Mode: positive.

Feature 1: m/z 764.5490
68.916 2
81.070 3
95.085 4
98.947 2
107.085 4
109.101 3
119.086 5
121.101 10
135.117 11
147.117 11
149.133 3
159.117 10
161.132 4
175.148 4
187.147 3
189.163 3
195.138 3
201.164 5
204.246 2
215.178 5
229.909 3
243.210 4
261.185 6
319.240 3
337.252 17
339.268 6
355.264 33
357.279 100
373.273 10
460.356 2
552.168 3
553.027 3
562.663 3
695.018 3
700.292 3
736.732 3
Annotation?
Low-mass fragments fit 159.117 C12H15+, 147.117 C11H15+, 135.117 C10H15+, 121.101 C9H13+, 119.086 C9H11+. RT 5.3 min.

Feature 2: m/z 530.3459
74.097 3
95.993 3
140.068 100 C5H11NNaO2+
142.026 4
239.020 10
333.790 3
373.155 3
411.196 6
429.206 5
430.216 6
530.352 15
What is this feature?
Tentatively Val-CA, CC(C)C(NC(=O)CCC(C)C1CCC2C3C(O)CC4CC(O)CCC4(C)C3CC(O)C12C)C(=O)O or a related isomer (C29H49NO6, [M+Na]+). (p = 0.63). RT 5.8 min.

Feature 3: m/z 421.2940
81.070 49 C6H9+
93.070 29 C7H9+
95.085 57 C7H11+
97.065 10 C6H9O+
105.070 34 C8H9+
107.086 35 C8H11+
109.101 32 C8H13+
119.085 14 C9H11+
121.101 30 C9H13+
123.117 25 C9H15+
131.086 13 C10H11+
133.101 46 C10H13+
135.117 26 C10H15+
145.101 27 C11H13+
147.117 31 C11H15+
151.112 10 C10H15O+
159.117 39 C12H15+
161.132 15 C12H17+
169.101 12 C13H13+
171.116 14 C13H15+
173.132 10 C13H17+
175.111 10 C12H15O+
187.148 11 C14H19+
203.105 11
213.163 11 C16H21+
215.144 12
315.167 100
351.231 33 C24H31O2+ (CH10O3 lost)
367.224 13
367.264 35 C25H35O2+ (3 H2O lost)
369.243 51 C24H33O3+ (CH8O2 lost)
375.155 12
385.237 42
385.277 15
403.286 95 C25H39O4+ (H2O lost)
404.290 11
Which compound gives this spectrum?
The ion is C25H41O5+. (p = 0.95). RT 4.6 min.

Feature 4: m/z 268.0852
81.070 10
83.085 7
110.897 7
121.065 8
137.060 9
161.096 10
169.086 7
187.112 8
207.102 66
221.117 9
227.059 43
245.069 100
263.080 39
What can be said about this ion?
Low-mass fragments fit 137.060 C8H9O2+, 121.065 C8H9O+, 83.085 C6H11+, 81.070 C6H9+. RT 3.2 min.

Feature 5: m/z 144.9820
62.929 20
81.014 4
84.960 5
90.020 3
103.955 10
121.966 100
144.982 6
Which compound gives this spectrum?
Reads as inorganic or metal-containing ion. (p = 0.80). RT 7.5 min.

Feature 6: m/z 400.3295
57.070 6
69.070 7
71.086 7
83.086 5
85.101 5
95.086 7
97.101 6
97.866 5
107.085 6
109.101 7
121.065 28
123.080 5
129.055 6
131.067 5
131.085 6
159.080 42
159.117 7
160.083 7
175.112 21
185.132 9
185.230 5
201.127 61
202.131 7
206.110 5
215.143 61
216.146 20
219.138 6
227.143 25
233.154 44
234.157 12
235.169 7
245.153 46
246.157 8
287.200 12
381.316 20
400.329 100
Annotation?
Low-mass fragments fit 159.117 C12H15+, 131.085 C10H11+, 129.055 C6H9O3+, 123.080 C8H11O+, 121.065 C8H9O+, 109.101 C8H13+, 107.085 C8H11+, 97.101 C7H13+, 95.086 C7H11+, 85.101 C6H13+, 83.086 C6H11+, 71.086 C5H11+, 69.070 C5H9+, 57.070 C4H9+. RT 7.3 min.

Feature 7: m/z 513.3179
57.070 14 C4H9+
69.899 6
71.086 7 C5H11+
95.086 10 C7H11+
101.898 6
104.956 7
129.111 6
219.024 8
238.218 8
341.306 100 C21H41O3+
342.308 12
381.965 8
What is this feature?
Likely the lipid LPG 18:0 (C24H49O9P, [M+H]+). (p = 0.75). RT 7.2 min.

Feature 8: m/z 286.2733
56.965 6
57.070 10 C4H9+
57.089 5
57.899 6
60.045 7 C2H6NO+
69.070 10 C5H9+
71.086 11 C5H11+
81.070 15 C6H9+
83.085 14 C6H11+
86.060 6 C4H8NO+
95.085 15 C7H11+
97.065 7 C6H9O+
107.085 9 C8H11+
109.101 14 C8H13+
147.118 8
149.132 8 C11H17+
199.991 6
240.908 7
241.195 27
245.148 14
256.263 45 C16H34NO+ (CH2O lost)
268.262 27 C17H34NO+ (H2O lost)
286.273 100 C17H36NO2+ (precursor)
What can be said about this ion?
Ion C17H36NO2+, likely [M+H]+ of C17H35NO2; structure open. (p = 0.71). RT 5.8 min.
Chance of each structure for C17H35NO2 [M+H]+: N-(hydroxymethyl)hexadecanamide, CCCCCCCCCCCCCCCC(=O)NCO (38%) | other (62%)

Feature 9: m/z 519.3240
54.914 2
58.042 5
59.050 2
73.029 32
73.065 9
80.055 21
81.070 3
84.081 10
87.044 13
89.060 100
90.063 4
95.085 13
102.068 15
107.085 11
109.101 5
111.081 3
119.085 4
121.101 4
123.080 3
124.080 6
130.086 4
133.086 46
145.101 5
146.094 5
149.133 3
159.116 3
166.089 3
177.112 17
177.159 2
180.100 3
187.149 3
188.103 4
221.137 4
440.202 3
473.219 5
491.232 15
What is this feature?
Low-mass fragments fit 145.101 C11H13+, 133.086 C6H13O3+, 109.101 C8H13+, 107.085 C8H11+, 95.085 C7H11+, 89.060 C4H9O2+, 87.044 C4H7O2+, 84.081 C5H10N+, 73.065 C4H9O+, 73.029 C3H5O2+. Commonly read as 133.086 (polyethylene glycol unit), 89.060 (polyethylene glycol unit), though other structures fit. RT 4.2 min.

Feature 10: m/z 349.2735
95.085 7 C7H11+
109.102 4 C8H13+
119.085 7 C9H11+
123.080 6 C8H11O+
133.101 5 C10H13+
141.176 4
149.096 7 C10H13O+
220.880 4
229.088 5
303.266 20
331.263 100 C22H35O2+ (H2O lost)
332.264 5
What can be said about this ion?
Ion C22H37O3+, likely [M+H]+ of C22H36O3; structure open. (p = 0.70). RT 5.9 min.
Chance of each structure for C22H36O3 [M+H]+: 12,15-Epoxy-13,14-dimethyleicosa-10,12,14-trienoic acid, CCCCCc1oc(C=CCCCCCCCCC(=O)O)c(C)c1C (16%) | 10-(4-octylfuran-3-yl)dec-8-enoic acid, CCCCCCCCc1cocc1CC=CCCCCCCC(=O)O (5%) | CC=CCCCC=CC1CCC(=O)C1CCCCCC(C)(C)C(=O)O (5%) | 20-(oxiren-2-yl)icosa-17,19-dienoic acid, O=C(O)CCCCCCCCCCCCCCCC=CC=CC1=CO1 (4%) | CCCCCC=CCC=CC=C(O)C1CC1CCCCCCC(=O)O (4%) | other (66%)

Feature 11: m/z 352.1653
55.055 4
81.070 8 C6H9+
83.086 5 C6H11+
84.081 6 C5H10N+
85.065 5 C5H9O+
86.097 10 C5H12N+
89.059 5
93.070 6 C7H9+
95.086 10 C7H11+
119.086 5 C9H11+
120.081 26 C8H10N+
121.101 6 C9H13+
126.091 6 C7H12NO+
129.978 5
130.065 37 C9H8N+
131.085 5 C10H11+
132.081 24 C9H10N+
144.081 43 C10H10N+
145.101 9 C11H13+
159.092 100 C10H11N2+
159.117 6 C12H15+
163.075 5 C10H11O2+
166.086 6 C9H12NO2+
170.060 12 C11H8NO+
335.141 46
Identity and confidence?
Likely Trp-Phe, NC(Cc1c[nH]c2ccccc12)C(=O)NC(Cc1ccccc1)C(=O)O or a close isomer (C20H21N3O3, [M+H]+). (p = 0.90). RT 3.2 min.
Chance of each structure for C20H21N3O3 [M+H]+: Trp-Phe, NC(Cc1c[nH]c2ccccc12)C(=O)NC(Cc1ccccc1)C(=O)O (90%) | other (10%)

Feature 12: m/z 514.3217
73.029 38 C3H5O2+
73.065 4 C4H9O+
80.055 19
81.070 6 C6H9+
87.044 24 C4H7O2+
89.060 100
90.063 5
95.086 5 C7H11+
102.067 19
107.085 12 C8H11+
109.101 7 C8H13+
119.085 6 C9H11+
123.116 5 C9H15+
124.043 44 C3H10NO2S+
124.080 13
133.086 47
133.101 6 C10H13+
140.068 5
147.116 5 C11H15+
157.101 5 C12H13+
161.132 7 C12H17+
173.132 5 C13H17+
177.112 27
185.132 4
206.085 16 C8H16NO3S+
211.149 4
213.165 5
255.211 6 C19H27+
319.242 4
337.252 21 C24H33O+
338.258 4
407.293 6
425.305 7
460.287 6 C27H42NO3S+ (3 H2O lost)
491.229 23
492.239 4
What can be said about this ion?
Ion C27H48NO6S+, likely [M+H]+ of C27H47NO6S; structure open. A better scan would help confirm this. (p = 0.74). RT 4.2 min.
Chance of each structure for C27H47NO6S [M+H]+: CC(CCC(=O)NCCS(C)(=O)=O)C1CCC2C3C(O)CC4CC(O)CCC4(C)C3CC(O)C12C (18%) | CC(CCC(=O)NCCS(C)(=O)=O)C1CCC2C3C(O)C(O)C4CC(O)CCC4(C)C3CCC12C (in silico) (4%) | other (78%)

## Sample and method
Organism or sample type: Rattus norvegicus
Mass spectrometer: maXis
Preparation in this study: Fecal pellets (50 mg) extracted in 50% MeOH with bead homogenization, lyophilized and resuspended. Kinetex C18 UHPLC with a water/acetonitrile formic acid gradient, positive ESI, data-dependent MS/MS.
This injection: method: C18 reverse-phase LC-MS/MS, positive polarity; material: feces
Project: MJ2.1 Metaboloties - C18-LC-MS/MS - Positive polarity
